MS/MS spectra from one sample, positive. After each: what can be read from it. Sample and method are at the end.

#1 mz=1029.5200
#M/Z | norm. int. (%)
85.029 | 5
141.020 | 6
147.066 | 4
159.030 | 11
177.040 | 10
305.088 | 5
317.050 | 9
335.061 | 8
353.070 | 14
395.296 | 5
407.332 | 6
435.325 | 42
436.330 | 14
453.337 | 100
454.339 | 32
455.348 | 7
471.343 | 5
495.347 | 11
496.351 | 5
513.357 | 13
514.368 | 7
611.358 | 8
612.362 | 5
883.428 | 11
Ion formula probably C51H81O21+. Estimated probability 0.54. It comes off at 4.5 min.
Annotated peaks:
  85.029 = C4H5O2+
  147.066 = C6H11O4+
  159.030 = C6H7O5+
  177.040 = C6H9O6+
  305.088 = C12H17O9+
  317.050 = C12H13O10+
  335.061 = C12H15O11+
  353.070 = C12H17O12+
  395.296 = C27H39O2+
  407.332 = C29H43O+
  435.325 = C30H43O2+
  453.337 = C30H45O3+
  455.348 = C30H47O3+
  471.343 = C30H47O4+
  495.347 = C32H47O4+
  513.357 = C32H49O5+
  883.428 = C44H67O18+

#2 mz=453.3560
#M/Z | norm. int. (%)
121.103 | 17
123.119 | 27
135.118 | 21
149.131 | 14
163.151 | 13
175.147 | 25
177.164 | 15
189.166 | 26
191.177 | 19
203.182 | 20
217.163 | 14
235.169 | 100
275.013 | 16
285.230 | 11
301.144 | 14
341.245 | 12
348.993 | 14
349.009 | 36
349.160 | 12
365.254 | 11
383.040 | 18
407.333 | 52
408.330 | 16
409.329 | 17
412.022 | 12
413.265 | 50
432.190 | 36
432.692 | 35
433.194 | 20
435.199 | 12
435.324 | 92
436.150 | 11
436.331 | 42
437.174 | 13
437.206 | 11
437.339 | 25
Ion formula probably C27H49O5+. This scan alone may not settle the call. It comes off at 6.0 min.

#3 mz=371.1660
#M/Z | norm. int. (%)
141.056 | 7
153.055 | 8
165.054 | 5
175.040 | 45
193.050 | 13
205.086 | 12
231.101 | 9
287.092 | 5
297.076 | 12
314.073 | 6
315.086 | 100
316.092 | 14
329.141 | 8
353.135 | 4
Likely metal adduct ion. Estimated probability 0.53. It comes off at 5.4 min.

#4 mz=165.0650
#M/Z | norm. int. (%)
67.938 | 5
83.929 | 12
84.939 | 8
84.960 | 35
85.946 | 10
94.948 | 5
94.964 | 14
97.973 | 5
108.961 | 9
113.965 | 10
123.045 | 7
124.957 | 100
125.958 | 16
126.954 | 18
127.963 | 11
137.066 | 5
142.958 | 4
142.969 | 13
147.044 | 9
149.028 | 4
Likely inorganic or metal-containing ion. This scan alone may not settle the call. Estimated probability 0.58. It comes off at 3.0 min.

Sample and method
Species: Camellia sinensis
This injection: material: green tea
Data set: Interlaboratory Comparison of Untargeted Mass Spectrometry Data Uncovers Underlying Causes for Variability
Keywords: natural products, green tea, comparison
